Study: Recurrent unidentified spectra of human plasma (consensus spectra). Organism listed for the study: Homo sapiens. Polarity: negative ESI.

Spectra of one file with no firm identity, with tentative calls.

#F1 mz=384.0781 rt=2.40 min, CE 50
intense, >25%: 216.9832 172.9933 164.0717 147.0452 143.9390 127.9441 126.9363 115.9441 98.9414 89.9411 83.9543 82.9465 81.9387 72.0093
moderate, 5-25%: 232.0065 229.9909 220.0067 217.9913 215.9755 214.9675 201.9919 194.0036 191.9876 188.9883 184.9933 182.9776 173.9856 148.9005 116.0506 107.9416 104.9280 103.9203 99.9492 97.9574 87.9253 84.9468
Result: Likely inorganic or metal-containing ion.

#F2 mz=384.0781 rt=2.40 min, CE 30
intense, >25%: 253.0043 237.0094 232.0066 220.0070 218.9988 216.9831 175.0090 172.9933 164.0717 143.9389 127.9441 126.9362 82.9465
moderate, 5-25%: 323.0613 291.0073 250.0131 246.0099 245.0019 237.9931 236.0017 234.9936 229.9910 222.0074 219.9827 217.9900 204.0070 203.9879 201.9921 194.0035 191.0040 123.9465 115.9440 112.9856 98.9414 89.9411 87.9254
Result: Likely iron adduct ion: FeC18H20N2O4-.

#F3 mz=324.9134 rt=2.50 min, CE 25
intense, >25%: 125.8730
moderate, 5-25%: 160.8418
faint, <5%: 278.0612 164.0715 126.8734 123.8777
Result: Likely inorganic or metal-containing ion.

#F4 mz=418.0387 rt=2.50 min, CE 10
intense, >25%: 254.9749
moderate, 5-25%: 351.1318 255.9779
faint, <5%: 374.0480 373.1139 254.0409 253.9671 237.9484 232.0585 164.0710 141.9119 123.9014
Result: Likely inorganic or metal-containing ion.

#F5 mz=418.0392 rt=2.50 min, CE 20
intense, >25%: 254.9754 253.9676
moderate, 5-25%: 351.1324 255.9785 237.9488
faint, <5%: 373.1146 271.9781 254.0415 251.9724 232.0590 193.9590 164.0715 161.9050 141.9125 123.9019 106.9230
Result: Likely inorganic or metal-containing ion.

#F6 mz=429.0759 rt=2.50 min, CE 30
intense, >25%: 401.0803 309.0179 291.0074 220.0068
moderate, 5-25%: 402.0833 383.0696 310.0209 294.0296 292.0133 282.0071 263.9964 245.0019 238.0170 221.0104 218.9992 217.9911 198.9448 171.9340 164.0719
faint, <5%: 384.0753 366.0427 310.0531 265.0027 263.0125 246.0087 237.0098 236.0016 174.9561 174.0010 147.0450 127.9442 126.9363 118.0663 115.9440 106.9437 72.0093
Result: Mass differences fit CO to 401.0803, CH2O2 to 383.0696. No formula scored well. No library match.

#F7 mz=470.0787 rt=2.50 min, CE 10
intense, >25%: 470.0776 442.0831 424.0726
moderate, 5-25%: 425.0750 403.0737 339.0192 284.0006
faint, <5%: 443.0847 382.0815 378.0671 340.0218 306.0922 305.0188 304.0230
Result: Mass differences fit CO to 442.0831, CH2O2 to 424.0726. No formula scored well. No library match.

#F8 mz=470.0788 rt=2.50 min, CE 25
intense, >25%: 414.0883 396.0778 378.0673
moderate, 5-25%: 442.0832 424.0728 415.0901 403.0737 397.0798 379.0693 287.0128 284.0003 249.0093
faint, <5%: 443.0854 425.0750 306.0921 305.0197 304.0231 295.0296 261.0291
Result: Mass differences fit CH2O2 to 424.0728, C2H2O3 to 396.0778. No formula scored well. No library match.

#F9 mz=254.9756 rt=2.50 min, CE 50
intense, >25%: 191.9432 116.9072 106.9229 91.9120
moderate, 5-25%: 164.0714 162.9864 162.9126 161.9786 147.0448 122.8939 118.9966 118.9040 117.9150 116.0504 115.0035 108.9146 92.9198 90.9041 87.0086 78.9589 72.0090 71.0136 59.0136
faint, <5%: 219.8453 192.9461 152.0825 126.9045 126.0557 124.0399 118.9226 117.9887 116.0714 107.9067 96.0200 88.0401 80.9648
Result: Likely inorganic or metal-containing ion.

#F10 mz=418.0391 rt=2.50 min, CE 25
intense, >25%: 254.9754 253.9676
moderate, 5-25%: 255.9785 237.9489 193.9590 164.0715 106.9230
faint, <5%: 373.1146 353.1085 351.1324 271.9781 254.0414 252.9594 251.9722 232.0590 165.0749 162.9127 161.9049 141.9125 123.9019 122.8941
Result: Likely inorganic or metal-containing ion.

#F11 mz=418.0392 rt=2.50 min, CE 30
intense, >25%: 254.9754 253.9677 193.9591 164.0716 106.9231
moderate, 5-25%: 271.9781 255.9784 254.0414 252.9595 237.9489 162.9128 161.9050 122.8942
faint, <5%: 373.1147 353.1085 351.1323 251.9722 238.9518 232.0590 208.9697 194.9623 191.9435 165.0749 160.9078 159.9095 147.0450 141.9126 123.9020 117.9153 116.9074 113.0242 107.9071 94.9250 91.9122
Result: Likely inorganic or metal-containing ion.

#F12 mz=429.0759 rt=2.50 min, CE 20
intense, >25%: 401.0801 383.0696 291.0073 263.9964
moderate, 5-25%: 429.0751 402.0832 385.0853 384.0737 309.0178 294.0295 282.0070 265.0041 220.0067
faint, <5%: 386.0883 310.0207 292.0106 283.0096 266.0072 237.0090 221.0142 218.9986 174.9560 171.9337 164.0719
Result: Mass differences fit CO to 401.0801, CH2O2 to 383.0696. No formula scored well. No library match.

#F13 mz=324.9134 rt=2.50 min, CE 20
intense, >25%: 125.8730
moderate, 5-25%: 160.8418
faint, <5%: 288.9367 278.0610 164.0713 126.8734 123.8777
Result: Likely inorganic or metal-containing ion.

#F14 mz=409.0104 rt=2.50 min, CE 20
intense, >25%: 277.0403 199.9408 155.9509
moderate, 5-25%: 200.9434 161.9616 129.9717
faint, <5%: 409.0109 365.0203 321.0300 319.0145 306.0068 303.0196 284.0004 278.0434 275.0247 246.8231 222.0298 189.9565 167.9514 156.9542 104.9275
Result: Likely inorganic or metal-containing ion.

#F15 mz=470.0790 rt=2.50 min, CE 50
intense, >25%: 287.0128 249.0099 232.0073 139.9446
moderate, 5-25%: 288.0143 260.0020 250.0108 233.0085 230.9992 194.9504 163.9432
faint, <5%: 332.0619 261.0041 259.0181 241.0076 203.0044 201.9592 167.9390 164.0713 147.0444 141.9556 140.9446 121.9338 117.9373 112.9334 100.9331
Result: Tentative formulas, best first: C19H21ClN3O7S- (score 0.20, explains 89%). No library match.

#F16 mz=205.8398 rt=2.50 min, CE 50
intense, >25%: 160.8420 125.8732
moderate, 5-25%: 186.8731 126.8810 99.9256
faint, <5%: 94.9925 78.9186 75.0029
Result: Likely inorganic or metal-containing ion.
